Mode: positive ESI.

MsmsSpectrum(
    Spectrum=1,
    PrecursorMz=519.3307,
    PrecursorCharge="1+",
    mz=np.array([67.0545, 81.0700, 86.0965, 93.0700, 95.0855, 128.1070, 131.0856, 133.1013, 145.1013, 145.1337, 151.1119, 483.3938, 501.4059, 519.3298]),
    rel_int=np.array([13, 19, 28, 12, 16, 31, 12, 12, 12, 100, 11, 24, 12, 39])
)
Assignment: Small ions: 151.1119 C10H15O+, 145.1337 C7H17N2O+, 145.1013 C11H13+, 133.1013 C10H13+, 131.0856 C10H11+, 128.1070 C7H14NO+, 95.0855 C7H11+, 93.0700 C7H9+, 86.0965 C5H12N+, 81.0700 C6H9+, 67.0545 C5H7+. Retention time: 4.5 min.

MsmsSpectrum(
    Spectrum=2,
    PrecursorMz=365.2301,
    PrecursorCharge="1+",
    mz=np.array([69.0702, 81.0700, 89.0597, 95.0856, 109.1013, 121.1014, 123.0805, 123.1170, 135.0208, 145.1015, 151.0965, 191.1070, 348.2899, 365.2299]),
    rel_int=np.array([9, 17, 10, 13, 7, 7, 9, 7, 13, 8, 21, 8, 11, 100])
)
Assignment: Best ion formula, uncertain: C19H34NaO5+. This ion alone may not settle the call. Confidence 0.86. Retention time: 4.6 min.
Peaks:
365.2299 = C19H34NaO5+ precursor
191.1070 = C12H15O2+
151.0965 = C6H15O4+
145.1015 = C11H13+
123.1170 = C9H15+
123.0805 = C8H11O+
121.1014 = C9H13+
109.1013 = C8H13+
95.0856 = C7H11+
81.0700 = C6H9+
69.0702 = C5H9+

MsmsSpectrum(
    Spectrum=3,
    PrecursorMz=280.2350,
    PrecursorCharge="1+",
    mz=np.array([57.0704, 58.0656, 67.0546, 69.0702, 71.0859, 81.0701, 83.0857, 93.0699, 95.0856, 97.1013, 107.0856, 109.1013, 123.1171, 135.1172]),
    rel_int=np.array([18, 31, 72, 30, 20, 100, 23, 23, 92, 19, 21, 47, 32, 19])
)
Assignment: Composition C18H31O2+; not identified further. Likely class: Fatty Acyls. The selected precursor is its M+1 isotope peak. Confidence 0.91. Retention time: 4.7 min.

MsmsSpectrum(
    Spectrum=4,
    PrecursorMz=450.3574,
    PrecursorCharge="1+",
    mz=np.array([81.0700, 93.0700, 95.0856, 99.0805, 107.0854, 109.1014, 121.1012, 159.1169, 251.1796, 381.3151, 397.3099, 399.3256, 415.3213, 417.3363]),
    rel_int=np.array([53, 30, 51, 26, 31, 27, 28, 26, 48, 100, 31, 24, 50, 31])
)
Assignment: Composition C27H48NO4+; not identified further. Confidence 0.95. Retention time: 4.8 min.
Peaks:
415.3213 = C27H43O3+ loss of H2O + NH3
397.3099 = C27H41O2+ loss of 2 H2O + NH3
159.1169 = C12H15+
121.1012 = C9H13+
109.1014 = C8H13+
107.0854 = C8H11+
99.0805 = C6H11O+
95.0856 = C7H11+
93.0700 = C7H9+
81.0700 = C6H9+

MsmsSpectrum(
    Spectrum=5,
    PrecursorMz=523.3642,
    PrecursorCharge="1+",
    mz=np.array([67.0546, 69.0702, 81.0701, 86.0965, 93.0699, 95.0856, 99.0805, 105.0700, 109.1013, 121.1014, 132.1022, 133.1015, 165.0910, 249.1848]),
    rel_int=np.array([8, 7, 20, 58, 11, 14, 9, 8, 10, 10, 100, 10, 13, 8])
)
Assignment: Ranked ion formulas (unconfirmed): C31H47N4O3+ (score 0.31, explains 100%). Small ions: 133.1015 C10H13+, 132.1022 C6H14NO2+, 121.1014 C9H13+, 109.1013 C8H13+, 105.0700 C8H9+, 99.0805 C6H11O+, 95.0856 C7H11+, 93.0699 C7H9+, 86.0965 C5H12N+, 81.0701 C6H9+, 69.0702 C5H9+, 67.0546 C5H7+. Retention time: 4.9 min.

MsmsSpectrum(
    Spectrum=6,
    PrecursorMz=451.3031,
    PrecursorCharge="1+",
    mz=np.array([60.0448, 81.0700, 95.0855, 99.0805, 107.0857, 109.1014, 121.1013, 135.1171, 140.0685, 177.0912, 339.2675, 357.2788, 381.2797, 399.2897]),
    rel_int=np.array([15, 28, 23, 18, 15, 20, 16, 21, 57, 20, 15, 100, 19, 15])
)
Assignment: Small ions: 135.1171 C10H15+, 121.1013 C9H13+, 109.1014 C8H13+, 107.0857 C8H11+, 99.0805 C6H11O+, 95.0855 C7H11+, 81.0700 C6H9+, 60.0448 C2H6NO+. Retention time: 4.9 min.

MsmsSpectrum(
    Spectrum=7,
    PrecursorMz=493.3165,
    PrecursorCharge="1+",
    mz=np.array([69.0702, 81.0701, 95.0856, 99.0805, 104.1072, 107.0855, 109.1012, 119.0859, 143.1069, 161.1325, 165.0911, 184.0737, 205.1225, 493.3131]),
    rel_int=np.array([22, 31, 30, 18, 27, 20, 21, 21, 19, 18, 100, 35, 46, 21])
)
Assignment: Small ions: 161.1325 C12H17+, 143.1069 C8H15O2+, 119.0859 C9H11+, 109.1012 C8H13+, 107.0855 C8H11+, 104.1072 C5H14NO+, 99.0805 C6H11O+, 95.0856 C7H11+, 81.0701 C6H9+, 69.0702 C5H9+. Retention time: 4.9 min.

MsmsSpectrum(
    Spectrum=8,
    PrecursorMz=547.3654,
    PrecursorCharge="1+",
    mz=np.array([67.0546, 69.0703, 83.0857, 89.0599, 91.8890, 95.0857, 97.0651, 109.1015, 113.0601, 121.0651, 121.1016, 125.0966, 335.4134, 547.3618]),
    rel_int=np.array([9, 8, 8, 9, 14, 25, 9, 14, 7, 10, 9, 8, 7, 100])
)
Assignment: Small ions: 125.0966 C8H13O+, 121.1016 C9H13+, 121.0651 C8H9O+, 113.0601 C6H9O2+, 109.1015 C8H13+, 97.0651 C6H9O+, 95.0857 C7H11+, 89.0599 C4H9O2+, 83.0857 C6H11+, 69.0703 C5H9+, 67.0546 C5H7+. Retention time: 5.0 min.

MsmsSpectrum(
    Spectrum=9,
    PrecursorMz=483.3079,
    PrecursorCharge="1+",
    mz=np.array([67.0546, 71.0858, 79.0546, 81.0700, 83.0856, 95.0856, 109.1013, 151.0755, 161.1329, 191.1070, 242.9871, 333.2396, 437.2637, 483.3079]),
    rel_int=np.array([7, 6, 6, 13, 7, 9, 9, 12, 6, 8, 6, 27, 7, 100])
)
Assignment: Best ion formula, uncertain: C28H44NaO5+. This ion alone may not settle the call. Confidence 0.75. Retention time: 5.1 min.
Peaks:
483.3079 = C28H44NaO5+ precursor
333.2396 = C19H34NaO3+
191.1070 = C12H15O2+
161.1329 = C12H17+
151.0755 = C9H11O2+
109.1013 = C8H13+
95.0856 = C7H11+
83.0856 = C6H11+
81.0700 = C6H9+
79.0546 = C6H7+
71.0858 = C5H11+
67.0546 = C5H7+

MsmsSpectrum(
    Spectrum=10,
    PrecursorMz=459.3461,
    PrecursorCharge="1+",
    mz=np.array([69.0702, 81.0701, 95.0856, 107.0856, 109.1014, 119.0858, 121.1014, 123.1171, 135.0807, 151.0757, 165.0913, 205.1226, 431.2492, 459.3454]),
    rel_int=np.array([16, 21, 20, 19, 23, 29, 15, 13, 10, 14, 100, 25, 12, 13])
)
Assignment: Best ion formula, uncertain: C29H47O4+. Confidence 0.57. Retention time: 5.2 min.
Peaks:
459.3454 = C29H47O4+ precursor
205.1226 = C13H17O2+
165.0913 = C10H13O2+
151.0757 = C9H11O2+
135.0807 = C9H11O+
123.1171 = C9H15+
121.1014 = C9H13+
119.0858 = C9H11+
109.1014 = C8H13+
107.0856 = C8H11+
95.0856 = C7H11+
81.0701 = C6H9+
69.0702 = C5H9+

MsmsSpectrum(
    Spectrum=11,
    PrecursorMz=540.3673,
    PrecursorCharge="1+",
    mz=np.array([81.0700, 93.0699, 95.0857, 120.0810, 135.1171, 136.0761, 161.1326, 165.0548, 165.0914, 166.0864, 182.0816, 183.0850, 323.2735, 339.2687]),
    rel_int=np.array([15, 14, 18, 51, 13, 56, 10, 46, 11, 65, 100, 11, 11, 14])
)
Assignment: Tentatively tyrosinolithocholic acid, CC(CCC(=O)NC(Cc1ccc(O)cc1)C(=O)O)C1CCC2C3CCC4CC(O)CCC4(C)C3CCC12C or a related isomer (C33H49NO5, [M+H]+). Likely class: Steroids and steroid derivatives. Confidence 0.52. Retention time: 5.2 min.
Peaks:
339.2687 = C24H35O+
323.2735 = C24H35+
182.0816 = C9H12NO3+
166.0864 = C9H12NO2+
165.0914 = C10H13O2+
165.0548 = C9H9O3+
161.1326 = C12H17+
136.0761 = C8H10NO+
135.1171 = C10H15+
120.0810 = C8H10N+
95.0857 = C7H11+
93.0699 = C7H9+
81.0700 = C6H9+
Structure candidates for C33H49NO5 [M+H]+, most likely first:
tyrosinolithocholic acid, CC(CCC(=O)NC(Cc1ccc(O)cc1)C(=O)O)C1CCC2C3CCC4CC(O)CCC4(C)C3CCC12C (32%)
CC(CCC(=O)NC(Cc1ccc(O)cc1)C(=O)O)C1CCC2C3C(O)CC4CCCCC4(C)C3CCC12C (in silico) (4%)
other (64%)

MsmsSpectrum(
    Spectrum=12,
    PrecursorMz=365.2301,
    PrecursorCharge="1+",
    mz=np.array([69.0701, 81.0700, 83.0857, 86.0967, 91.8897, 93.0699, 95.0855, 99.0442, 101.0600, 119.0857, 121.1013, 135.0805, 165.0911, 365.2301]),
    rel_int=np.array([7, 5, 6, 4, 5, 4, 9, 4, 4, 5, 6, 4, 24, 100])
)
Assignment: Small ions: 135.0805 C9H11O+, 121.1013 C9H13+, 119.0857 C9H11+, 101.0600 C5H9O2+, 99.0442 C5H7O2+, 95.0855 C7H11+, 93.0699 C7H9+, 86.0967 C5H12N+, 83.0857 C6H11+, 81.0700 C6H9+, 69.0701 C5H9+. Retention time: 5.3 min.

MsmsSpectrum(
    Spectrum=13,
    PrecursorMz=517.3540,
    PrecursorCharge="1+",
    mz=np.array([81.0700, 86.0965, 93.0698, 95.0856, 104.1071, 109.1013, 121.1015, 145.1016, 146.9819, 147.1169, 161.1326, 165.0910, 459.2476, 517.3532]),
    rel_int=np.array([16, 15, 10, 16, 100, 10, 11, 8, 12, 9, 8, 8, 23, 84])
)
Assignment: Small ions: 161.1326 C12H17+, 147.1169 C11H15+, 145.1016 C11H13+, 121.1015 C9H13+, 109.1013 C8H13+, 104.1071 C5H14NO+, 95.0856 C7H11+, 93.0698 C7H9+, 86.0965 C5H12N+, 81.0700 C6H9+. Retention time: 5.3 min.

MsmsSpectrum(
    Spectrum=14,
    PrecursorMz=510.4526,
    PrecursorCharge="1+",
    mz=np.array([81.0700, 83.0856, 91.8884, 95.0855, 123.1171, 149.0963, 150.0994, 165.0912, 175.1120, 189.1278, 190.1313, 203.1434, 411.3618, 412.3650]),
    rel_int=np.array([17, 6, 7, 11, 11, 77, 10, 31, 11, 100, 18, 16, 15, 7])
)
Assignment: Ranked ion formulas (unconfirmed): C31H60NO4+ (score 0.70, explains 83%). Under C31H60NO4+: fragment formulas: 411.3618 C29H47O+, 203.1434 C14H19O+, 189.1278 C13H17O+, 175.1120 C12H15O+, 165.0912 C10H13O2+, 149.0963 C10H13O+, 123.1171 C9H15+, 95.0855 C7H11+, 83.0856 C6H11+, 81.0700 C6H9+. Retention time: 5.3 min.

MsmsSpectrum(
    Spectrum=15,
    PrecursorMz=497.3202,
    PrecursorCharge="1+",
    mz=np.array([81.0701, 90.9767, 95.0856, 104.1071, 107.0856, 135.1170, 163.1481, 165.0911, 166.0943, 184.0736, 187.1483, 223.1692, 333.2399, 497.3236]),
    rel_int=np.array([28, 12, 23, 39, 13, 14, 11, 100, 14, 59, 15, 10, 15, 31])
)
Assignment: Small ions: 163.1481 C12H19+, 135.1170 C10H15+, 107.0856 C8H11+, 104.1071 C5H14NO+, 95.0856 C7H11+, 81.0701 C6H9+. Retention time: 5.3 min.

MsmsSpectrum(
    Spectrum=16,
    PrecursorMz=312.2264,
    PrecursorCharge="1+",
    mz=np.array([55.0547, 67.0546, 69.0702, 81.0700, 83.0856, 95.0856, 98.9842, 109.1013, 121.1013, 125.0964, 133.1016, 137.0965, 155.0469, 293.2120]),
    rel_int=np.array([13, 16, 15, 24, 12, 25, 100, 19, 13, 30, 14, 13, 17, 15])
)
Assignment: Small ions: 121.1013 C9H13+, 109.1013 C8H13+, 95.0856 C7H11+, 83.0856 C6H11+, 81.0700 C6H9+, 69.0702 C5H9+, 67.0546 C5H7+, 55.0547 C4H7+. Retention time: 5.4 min.

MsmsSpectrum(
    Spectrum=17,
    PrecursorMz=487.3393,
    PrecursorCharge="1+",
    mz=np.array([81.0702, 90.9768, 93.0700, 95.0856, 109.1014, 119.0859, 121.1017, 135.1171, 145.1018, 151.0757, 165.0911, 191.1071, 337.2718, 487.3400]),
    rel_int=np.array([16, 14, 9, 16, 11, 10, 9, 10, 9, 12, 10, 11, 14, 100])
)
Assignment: Ranked ion formulas (unconfirmed): C28H48NaO5+ (score 0.09, explains 94%). Small ions: 151.0757 C9H11O2+, 145.1018 C11H13+, 135.1171 C10H15+, 121.1017 C9H13+, 119.0859 C9H11+, 109.1014 C8H13+, 95.0856 C7H11+, 93.0700 C7H9+, 81.0702 C6H9+. Retention time: 5.4 min.

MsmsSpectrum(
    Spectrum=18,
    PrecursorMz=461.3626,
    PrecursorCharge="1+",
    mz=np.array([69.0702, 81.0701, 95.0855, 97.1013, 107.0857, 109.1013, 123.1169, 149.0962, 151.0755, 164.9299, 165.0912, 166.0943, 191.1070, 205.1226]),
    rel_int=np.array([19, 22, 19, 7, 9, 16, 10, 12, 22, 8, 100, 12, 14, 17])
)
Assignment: Tentatively 13'-carboxy-alpha-tocopherol, Cc1c(C)c2c(c(C)c1O)CCC(C)(CCCC(C)CCCC(C)CCCC(C)C(=O)O)O2 or a related isomer (C29H48O4, [M+H]+). Likely class: Prenol lipids. Confidence 0.51. Retention time: 5.5 min.
Peaks:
205.1226 = C13H17O2+
191.1070 = C12H15O2+
165.0912 = C10H13O2+
151.0755 = C9H11O2+
149.0962 = C10H13O+
123.1169 = C9H15+
109.1013 = C8H13+
107.0857 = C8H11+
97.1013 = C7H13+
95.0855 = C7H11+
81.0701 = C6H9+
69.0702 = C5H9+
Structure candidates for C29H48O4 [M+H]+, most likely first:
13'-carboxy-alpha-tocopherol, Cc1c(C)c2c(c(C)c1O)CCC(C)(CCCC(C)CCCC(C)CCCC(C)C(=O)O)O2 (51%)
other (49%)

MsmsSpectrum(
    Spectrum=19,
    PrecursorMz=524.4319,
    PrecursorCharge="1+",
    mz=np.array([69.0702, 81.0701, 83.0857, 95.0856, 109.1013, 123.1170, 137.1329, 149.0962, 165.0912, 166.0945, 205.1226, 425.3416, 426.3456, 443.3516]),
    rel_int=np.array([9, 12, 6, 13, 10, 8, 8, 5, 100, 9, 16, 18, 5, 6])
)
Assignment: Ion C31H58NO5+, likely [M+NH4]+ of C31H54O5; structure open. Confidence 0.80. Retention time: 5.5 min.
Peaks:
443.3516 = C29H47O3+ loss of C2H11NO2
425.3416 = C29H45O2+ loss of C2H13NO3
205.1226 = C13H17O2+
165.0912 = C10H13O2+
149.0962 = C10H13O+
137.1329 = C10H17+
123.1170 = C9H15+
109.1013 = C8H13+
95.0856 = C7H11+
83.0857 = C6H11+
81.0701 = C6H9+
69.0702 = C5H9+

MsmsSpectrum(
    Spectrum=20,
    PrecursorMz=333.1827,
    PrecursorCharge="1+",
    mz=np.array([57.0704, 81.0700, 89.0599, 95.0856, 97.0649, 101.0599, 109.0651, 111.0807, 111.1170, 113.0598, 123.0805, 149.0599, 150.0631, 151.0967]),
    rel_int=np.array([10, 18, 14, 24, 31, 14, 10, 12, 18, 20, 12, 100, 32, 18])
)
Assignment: Tentatively the lipid FA 18:3;O (C18H30O3, [M+K]+). This ion alone may not settle the call. Confidence 0.63. Retention time: 5.6 min.
Peaks:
149.0599 = C9H9O2+
123.0805 = C8H11O+
113.0598 = C6H9O2+
111.1170 = C8H15+
111.0807 = C7H11O+
109.0651 = C7H9O+
101.0599 = C5H9O2+
97.0649 = C6H9O+
95.0856 = C7H11+
81.0700 = C6H9+
57.0704 = C4H9+

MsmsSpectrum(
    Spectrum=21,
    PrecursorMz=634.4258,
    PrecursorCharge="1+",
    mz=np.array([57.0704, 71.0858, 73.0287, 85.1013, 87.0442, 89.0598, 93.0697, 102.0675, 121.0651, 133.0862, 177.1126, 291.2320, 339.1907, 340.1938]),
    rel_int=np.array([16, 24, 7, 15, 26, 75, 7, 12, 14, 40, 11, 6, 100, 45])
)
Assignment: Small ions: 133.0862 C6H13O3+, 121.0651 C8H9O+, 93.0697 C7H9+, 89.0598 C4H9O2+, 87.0442 C4H7O2+, 85.1013 C6H13+, 73.0287 C3H5O2+, 71.0858 C5H11+, 57.0704 C4H9+. Retention time: 5.6 min.

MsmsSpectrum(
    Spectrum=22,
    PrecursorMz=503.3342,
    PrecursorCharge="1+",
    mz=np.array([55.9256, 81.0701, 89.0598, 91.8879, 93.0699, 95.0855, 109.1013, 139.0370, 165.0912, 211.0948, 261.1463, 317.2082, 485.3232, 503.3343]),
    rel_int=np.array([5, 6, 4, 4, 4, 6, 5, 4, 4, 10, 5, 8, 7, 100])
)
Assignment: Best ion formula, uncertain: C28H48NaO6+. Confidence 0.57. Retention time: 5.8 min.
Peaks:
503.3343 = C28H48NaO6+ precursor
485.3232 = C28H46NaO5+ loss of H2O
317.2082 = C18H30NaO3+
261.1463 = C14H22NaO3+
211.0948 = C9H16NaO4+
165.0912 = C10H13O2+
139.0370 = C5H8NaO3+
109.1013 = C8H13+
95.0855 = C7H11+
93.0699 = C7H9+
81.0701 = C6H9+

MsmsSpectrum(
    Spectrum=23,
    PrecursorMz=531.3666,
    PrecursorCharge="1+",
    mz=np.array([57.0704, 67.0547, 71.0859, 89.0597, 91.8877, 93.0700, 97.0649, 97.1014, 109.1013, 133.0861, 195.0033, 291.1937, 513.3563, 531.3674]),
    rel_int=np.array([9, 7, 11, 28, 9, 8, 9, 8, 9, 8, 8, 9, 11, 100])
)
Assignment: Losses from the precursor: H2O to 513.3563. Small ions: 133.0861 C6H13O3+, 109.1013 C8H13+, 97.1014 C7H13+, 97.0649 C6H9O+, 93.0700 C7H9+, 89.0597 C4H9O2+, 71.0859 C5H11+, 67.0547 C5H7+, 57.0704 C4H9+. Retention time: 5.8 min.

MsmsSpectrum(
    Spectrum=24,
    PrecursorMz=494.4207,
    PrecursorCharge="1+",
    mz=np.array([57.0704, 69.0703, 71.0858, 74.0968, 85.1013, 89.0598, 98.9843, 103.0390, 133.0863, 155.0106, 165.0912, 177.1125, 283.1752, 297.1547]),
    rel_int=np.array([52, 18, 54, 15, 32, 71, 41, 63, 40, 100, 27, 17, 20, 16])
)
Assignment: Small ions: 165.0912 C10H13O2+, 133.0863 C6H13O3+, 103.0390 C4H7O3+, 89.0598 C4H9O2+, 85.1013 C6H13+, 74.0968 C4H12N+, 71.0858 C5H11+, 69.0703 C5H9+, 57.0704 C4H9+. Retention time: 6.2 min.

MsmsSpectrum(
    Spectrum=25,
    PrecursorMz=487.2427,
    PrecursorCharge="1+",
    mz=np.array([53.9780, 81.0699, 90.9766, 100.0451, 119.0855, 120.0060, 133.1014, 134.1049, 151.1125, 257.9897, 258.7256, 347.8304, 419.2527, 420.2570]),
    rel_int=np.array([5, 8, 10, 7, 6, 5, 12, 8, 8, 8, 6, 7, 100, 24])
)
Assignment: Small ions: 133.1014 C10H13+, 119.0855 C9H11+, 81.0699 C6H9+. Retention time: 6.2 min.

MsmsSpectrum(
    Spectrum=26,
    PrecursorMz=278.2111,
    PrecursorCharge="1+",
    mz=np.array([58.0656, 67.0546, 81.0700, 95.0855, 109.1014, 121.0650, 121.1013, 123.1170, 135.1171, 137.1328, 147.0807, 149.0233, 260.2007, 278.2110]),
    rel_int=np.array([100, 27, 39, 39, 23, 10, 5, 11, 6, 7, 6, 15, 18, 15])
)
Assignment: Likely Venlafaxine, COc1ccc(C(CN(C)C)C2(O)CCCCC2)cc1 or a close isomer (C17H27NO2, [M+H]+). Confidence 0.77. Retention time: 6.3 min.
Peaks:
278.2110 = C17H28NO2+ precursor
260.2007 = C17H26NO+ loss of H2O
147.0807 = C10H11O+
137.1328 = C10H17+
135.1171 = C10H15+
123.1170 = C9H15+
121.1013 = C9H13+
121.0650 = C8H9O+
109.1014 = C8H13+
95.0855 = C7H11+
81.0700 = C6H9+
67.0546 = C5H7+
58.0656 = C3H8N+
Structure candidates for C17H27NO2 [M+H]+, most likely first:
Venlafaxine, COc1ccc(C(CN(C)C)C2(O)CCCCC2)cc1 (44%)
COc1cccc(C2(O)CCCCCC2CN(C)C)c1 (4%)
other (52%)

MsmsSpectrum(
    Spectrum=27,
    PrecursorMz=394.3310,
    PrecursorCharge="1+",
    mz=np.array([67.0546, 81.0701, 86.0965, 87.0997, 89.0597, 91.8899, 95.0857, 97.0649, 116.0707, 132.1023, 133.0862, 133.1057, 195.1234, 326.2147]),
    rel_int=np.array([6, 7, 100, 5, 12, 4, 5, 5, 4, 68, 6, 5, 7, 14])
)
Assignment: Tentatively the lipid FA 18:2 amide of leucine (C24H43NO3, [M+H]+). Confidence 0.60. Retention time: 6.7 min.
Peaks:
132.1023 = C6H14NO2+
97.0649 = C6H9O+
95.0857 = C7H11+
86.0965 = C5H12N+
81.0701 = C6H9+
67.0546 = C5H7+

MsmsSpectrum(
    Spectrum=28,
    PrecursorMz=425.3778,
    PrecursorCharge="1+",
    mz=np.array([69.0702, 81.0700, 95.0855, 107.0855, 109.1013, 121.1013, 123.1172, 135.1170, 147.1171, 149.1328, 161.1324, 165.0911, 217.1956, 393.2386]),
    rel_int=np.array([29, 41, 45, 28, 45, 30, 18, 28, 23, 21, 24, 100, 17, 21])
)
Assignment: Composition C30H49O+; not identified further. Confidence 1.00. Retention time: 6.7 min.
Peaks:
217.1956 = C16H25+
161.1324 = C12H17+
149.1328 = C11H17+
147.1171 = C11H15+
135.1170 = C10H15+
123.1172 = C9H15+
121.1013 = C9H13+
109.1013 = C8H13+
107.0855 = C8H11+
95.0855 = C7H11+
81.0700 = C6H9+
69.0702 = C5H9+

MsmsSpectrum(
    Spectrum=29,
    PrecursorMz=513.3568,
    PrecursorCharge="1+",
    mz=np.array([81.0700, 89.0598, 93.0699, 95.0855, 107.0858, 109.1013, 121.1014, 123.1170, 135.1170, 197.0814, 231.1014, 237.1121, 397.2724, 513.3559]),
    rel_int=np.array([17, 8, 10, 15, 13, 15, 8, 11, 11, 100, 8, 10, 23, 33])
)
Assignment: Best ion formula, uncertain: C32H49O5+. A better scan would help confirm this. Confidence 0.66. Retention time: 6.7 min.
Peaks:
513.3559 = C32H49O5+ precursor
237.1121 = C13H17O4+
231.1014 = C14H15O3+
197.0814 = C10H13O4+
135.1170 = C10H15+
123.1170 = C9H15+
121.1014 = C9H13+
109.1013 = C8H13+
107.0858 = C8H11+
95.0855 = C7H11+
93.0699 = C7H9+
81.0700 = C6H9+

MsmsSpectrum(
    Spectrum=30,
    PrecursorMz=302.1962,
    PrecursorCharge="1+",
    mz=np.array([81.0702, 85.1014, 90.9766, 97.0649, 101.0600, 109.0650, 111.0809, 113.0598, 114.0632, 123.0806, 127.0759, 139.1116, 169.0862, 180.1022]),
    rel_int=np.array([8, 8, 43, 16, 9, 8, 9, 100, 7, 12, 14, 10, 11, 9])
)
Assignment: Ion C15H28NO5+, likely [M+NH4]+ of C15H24O5; structure open. Confidence 0.84. Retention time: 6.8 min.
Peaks:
169.0862 = C9H13O3+
139.1116 = C9H15O+
127.0759 = C7H11O2+
123.0806 = C8H11O+
113.0598 = C6H9O2+
111.0809 = C7H11O+
109.0650 = C7H9O+
101.0600 = C5H9O2+
97.0649 = C6H9O+
85.1014 = C6H13+
81.0702 = C6H9+

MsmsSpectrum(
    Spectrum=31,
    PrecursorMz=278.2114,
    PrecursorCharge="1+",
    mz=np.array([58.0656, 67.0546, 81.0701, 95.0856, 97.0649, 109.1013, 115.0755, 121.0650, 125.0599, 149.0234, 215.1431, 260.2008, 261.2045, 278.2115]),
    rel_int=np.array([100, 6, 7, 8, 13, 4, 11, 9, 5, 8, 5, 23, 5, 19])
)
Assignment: Likely Venlafaxine, COc1ccc(C(CN(C)C)C2(O)CCCCC2)cc1 or a close isomer (C17H27NO2, [M+H]+). Confidence 0.76. Retention time: 7.1 min.
Peaks:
278.2115 = C17H28NO2+ precursor
260.2008 = C17H26NO+ loss of H2O
215.1431 = C15H19O+ loss of C2H9NO
125.0599 = C7H9O2+
121.0650 = C8H9O+
115.0755 = C6H11O2+
109.1013 = C8H13+
97.0649 = C6H9O+
95.0856 = C7H11+
81.0701 = C6H9+
67.0546 = C5H7+
58.0656 = C3H8N+
Structure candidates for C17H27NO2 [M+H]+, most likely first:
Venlafaxine, COc1ccc(C(CN(C)C)C2(O)CCCCC2)cc1 (44%)
COc1cccc(C2(O)CCCCCC2CN(C)C)c1 (4%)
other (52%)

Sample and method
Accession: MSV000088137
